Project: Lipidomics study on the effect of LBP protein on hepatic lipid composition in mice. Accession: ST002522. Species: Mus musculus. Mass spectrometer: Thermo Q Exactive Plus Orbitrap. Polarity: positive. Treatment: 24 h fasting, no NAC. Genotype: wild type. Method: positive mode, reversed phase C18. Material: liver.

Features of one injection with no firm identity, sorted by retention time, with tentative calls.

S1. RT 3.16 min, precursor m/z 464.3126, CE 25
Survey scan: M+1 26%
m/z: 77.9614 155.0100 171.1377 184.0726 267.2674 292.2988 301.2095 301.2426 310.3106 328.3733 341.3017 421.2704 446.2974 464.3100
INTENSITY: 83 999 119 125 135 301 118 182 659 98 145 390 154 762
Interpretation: Candidate ion formulas, none certain: C23H47NO6P+ (score 0.80, explains 56%). The first would be C23H46NO6P as [M+H]+. Under C23H47NO6P+: main product ions: 421.2704 C21H42O6P+, 310.3106 C20H40NO+, 171.1377 C10H19O2+, 155.0100 C3H8O5P+. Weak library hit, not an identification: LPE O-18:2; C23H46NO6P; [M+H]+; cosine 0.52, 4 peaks.

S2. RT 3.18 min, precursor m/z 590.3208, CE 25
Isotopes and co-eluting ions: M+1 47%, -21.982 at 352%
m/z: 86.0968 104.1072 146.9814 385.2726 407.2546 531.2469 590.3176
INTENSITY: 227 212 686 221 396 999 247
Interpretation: A weak lead: LPC 22:6, C30H50NO7P, [M+Na]+. (p = 0.62).
Peak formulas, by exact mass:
86.0968 C5H12N+
104.1072 C5H14NO+
146.9814 C2H5NaO4P+
531.2469 C27H41NaO7P+ (C3H9N lost)
590.3176 C30H50NNaO7P+ precursor

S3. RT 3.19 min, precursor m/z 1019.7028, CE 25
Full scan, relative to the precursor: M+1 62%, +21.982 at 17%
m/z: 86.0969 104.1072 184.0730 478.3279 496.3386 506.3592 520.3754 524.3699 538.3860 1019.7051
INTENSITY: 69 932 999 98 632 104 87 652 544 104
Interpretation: Fragments with one fitting formula: 104.1072 C5H14NO+, 86.0969 C5H12N+. Possible markers: 104.1072 (choline).

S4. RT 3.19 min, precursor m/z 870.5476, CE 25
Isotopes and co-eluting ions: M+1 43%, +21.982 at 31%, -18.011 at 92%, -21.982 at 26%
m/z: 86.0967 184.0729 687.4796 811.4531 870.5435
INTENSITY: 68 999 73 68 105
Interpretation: Ion formula probably C46H81NO12P+. (p = 0.76).
Peak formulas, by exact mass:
86.0967 C5H12N+
184.0729 C5H15NO4P+
687.4796 C34H72O11P+
870.5435 C46H81NO12P+ precursor
Ranked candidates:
CCCCCC(O)C=CC1C(=O)CC(O)C1CCCCCCC(=O)OC(COC(=O)CCCCCCCCc1oc(CCC)c(C)c1C)COP(=O)(O)OCC[N+](C)(C)C as [M+H]+: 0.15
CCCCCC(O)C=CC1C(=O)CC(O)C1CCCCCCC(=O)OCC(COP(=O)(O)OCC[N+](C)(C)C)OC(=O)CCCCCCCCc1oc(CCC)c(C)c1C as [M+H]+: 0.08
CCC=CCC(C=CC1C2CC(OO2)C1CC=CCCCC(=O)OC(COC(=O)CCCCCCCC=CCCCCCCCC)COP(=O)([O-])OCC[N+](C)(C)C)OO as [M+H]+: 0.03
none of these: 0.74

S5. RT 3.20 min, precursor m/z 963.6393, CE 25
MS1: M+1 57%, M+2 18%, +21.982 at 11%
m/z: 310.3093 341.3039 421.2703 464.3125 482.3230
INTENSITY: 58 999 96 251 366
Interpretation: The ion is C46H97N2O14P2+.

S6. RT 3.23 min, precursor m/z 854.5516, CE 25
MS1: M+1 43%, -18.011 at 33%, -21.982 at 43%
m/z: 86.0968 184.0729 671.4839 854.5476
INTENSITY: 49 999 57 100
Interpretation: Ion formula probably C46H81NO11P+. (p = 0.72).
Peak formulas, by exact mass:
86.0968 C5H12N+
184.0729 C5H15NO4P+
854.5476 C46H81NO11P+ precursor

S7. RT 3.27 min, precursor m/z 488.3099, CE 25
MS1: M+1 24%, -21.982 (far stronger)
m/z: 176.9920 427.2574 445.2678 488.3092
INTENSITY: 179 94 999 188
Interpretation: Likely the lipid LPE O-18:1 (C23H48NO6P, [M+Na]+). (p = 0.72).
Peak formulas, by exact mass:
176.9920 C3H7NaO5P+
427.2574 C21H41NaO5P+ (C2H7NO lost)
445.2678 C21H43NaO6P+ (C2H5N lost)
488.3092 C23H48NNaO6P+ precursor

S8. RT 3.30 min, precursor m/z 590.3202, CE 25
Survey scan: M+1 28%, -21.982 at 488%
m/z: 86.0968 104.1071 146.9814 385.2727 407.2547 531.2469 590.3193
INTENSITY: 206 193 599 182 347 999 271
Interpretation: A weak lead: LPC 22:6, C30H50NO7P, [M+Na]+. (p = 0.62).
Peak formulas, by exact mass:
86.0968 C5H12N+
104.1071 C5H14NO+
146.9814 C2H5NaO4P+
531.2469 C27H41NaO7P+ (C3H9N lost)
590.3193 C30H50NNaO7P+ precursor

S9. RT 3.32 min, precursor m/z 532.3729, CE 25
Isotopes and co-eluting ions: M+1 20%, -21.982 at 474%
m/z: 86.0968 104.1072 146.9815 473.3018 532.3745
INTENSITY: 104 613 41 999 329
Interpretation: Likely the lipid PC O-18:0 (C26H56NO6P, [M+Na]+). (p = 0.74).
Peak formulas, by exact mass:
86.0968 C5H12N+
104.1072 C5H14NO+
146.9815 C2H5NaO4P+
473.3018 C23H47NaO6P+ (C3H9N lost)
532.3745 C26H56NNaO6P+ precursor

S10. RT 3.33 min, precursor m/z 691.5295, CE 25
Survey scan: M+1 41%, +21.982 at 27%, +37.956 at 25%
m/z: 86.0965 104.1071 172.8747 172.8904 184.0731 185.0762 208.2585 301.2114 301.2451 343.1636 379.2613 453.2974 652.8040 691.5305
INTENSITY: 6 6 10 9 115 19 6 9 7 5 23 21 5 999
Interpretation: Fragments with one fitting formula: 104.1071 C5H14NO+, 86.0965 C5H12N+.

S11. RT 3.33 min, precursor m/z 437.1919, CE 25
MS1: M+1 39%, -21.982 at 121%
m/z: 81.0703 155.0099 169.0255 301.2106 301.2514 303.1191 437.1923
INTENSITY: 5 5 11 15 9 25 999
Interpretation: The ion is C24H30NaO6+. This scan alone may not settle the call.

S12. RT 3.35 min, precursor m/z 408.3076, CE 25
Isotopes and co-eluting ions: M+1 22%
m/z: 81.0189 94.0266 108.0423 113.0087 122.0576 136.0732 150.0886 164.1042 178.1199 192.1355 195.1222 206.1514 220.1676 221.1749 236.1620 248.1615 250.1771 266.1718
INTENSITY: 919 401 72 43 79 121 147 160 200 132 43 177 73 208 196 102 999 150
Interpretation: Candidate ion formulas, none certain: C19H42N3O6+ (score 0.37, explains 100%).

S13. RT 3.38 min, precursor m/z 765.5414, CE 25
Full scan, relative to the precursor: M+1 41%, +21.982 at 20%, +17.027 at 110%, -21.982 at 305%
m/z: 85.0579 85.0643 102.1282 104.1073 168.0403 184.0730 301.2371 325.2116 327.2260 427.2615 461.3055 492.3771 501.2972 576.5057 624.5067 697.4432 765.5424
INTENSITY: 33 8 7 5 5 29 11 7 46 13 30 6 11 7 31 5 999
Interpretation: Fragments with one fitting formula: 168.0403 C6H6N3O3+, 104.1073 C5H14NO+, 102.1282 C6H16N+.

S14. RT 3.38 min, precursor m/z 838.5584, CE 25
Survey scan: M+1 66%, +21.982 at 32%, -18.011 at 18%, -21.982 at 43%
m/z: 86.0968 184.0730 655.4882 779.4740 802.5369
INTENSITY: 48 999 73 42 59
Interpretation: Ion C46H81NO10P+, likely [M+H]+ of C46H80NO10P; structure open. Likely class: Glycerophospholipids. This scan alone may not settle the call. (p = 0.85).
Peak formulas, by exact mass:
86.0968 C5H12N+
184.0730 C5H15NO4P+
655.4882 C41H68O4P+
802.5369 C46H77NO8P+ (2 H2O lost)

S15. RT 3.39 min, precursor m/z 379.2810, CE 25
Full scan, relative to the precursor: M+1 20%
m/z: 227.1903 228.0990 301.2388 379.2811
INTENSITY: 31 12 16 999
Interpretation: Ion formula probably C21H40NaO4+. This scan alone may not settle the call.

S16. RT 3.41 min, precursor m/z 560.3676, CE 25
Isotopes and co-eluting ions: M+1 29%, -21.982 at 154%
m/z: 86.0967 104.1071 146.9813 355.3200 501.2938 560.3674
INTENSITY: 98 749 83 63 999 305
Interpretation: Ion C27H56NNaO7P+, likely [M+Na]+ of C27H56NO7P; structure open. Likely class: Glycerophospholipids. (p = 0.97).
Peak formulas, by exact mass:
86.0967 C5H12N+
104.1071 C5H14NO+
146.9813 C2H5NaO4P+
355.3200 C22H43O3+
501.2938 C24H47NaO7P+ (C3H9N lost)
560.3674 C27H56NNaO7P+ precursor

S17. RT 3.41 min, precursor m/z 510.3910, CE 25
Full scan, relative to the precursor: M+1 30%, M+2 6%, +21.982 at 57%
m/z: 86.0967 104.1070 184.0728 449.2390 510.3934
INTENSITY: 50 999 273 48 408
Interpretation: Likely the lipid LPC O-18:0 (C26H56NO6P, [M+H]+). (p = 0.76).
Peak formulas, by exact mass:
86.0967 C5H12N+
104.1070 C5H14NO+
184.0728 C5H15NO4P+
510.3934 C26H57NO6P+ precursor

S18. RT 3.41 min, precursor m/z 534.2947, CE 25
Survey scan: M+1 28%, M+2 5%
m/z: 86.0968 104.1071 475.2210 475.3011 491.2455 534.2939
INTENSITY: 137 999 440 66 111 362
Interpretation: Likely the lipid LPC 16:0 (C24H50NO7P, [M+K]+). (p = 0.81).
Peak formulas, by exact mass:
86.0968 C5H12N+
104.1071 C5H14NO+
475.2210 C21H41KO7P+ (C3H9N lost)
534.2939 C24H50KNO7P+ precursor

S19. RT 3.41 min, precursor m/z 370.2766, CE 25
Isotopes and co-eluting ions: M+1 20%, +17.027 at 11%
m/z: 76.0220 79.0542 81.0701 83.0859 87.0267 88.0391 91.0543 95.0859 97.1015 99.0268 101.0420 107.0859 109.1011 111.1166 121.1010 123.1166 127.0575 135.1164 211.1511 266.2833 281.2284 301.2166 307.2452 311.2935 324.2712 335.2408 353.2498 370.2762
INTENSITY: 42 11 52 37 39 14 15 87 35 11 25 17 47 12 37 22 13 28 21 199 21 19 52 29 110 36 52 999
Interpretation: Ion formula probably C21H40NO2S+. (p = 0.55).
Peak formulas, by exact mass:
76.0220 C2H6NS+
79.0542 C6H7+
81.0701 C6H9+
83.0859 C6H11+
87.0267 C4H7S+
88.0391 C3H6NO2+
91.0543 C7H7+
95.0859 C7H11+
97.1015 C7H13+
99.0268 C5H7S+
101.0420 C5H9S+
107.0859 C8H11+
109.1011 C8H13+
111.1166 C8H15+
121.1010 C9H13+
123.1166 C9H15+
127.0575 C7H11S+
135.1164 C10H15+
211.1511 C13H23S+
307.2452 C20H35S+ (CH5NO2 lost)
311.2935 C20H39O2+ (CHNS lost)
324.2712 C20H38NS+ (CH2O2 lost)
335.2408 C21H35OS+ (H2O + NH3 lost)
370.2762 C21H40NO2S+ precursor
Ranked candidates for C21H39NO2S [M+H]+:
CCCCCCCCC=CCCCCCCCC1NC(C(=O)O)CS1 (in silico): 0.21
none of these: 0.79
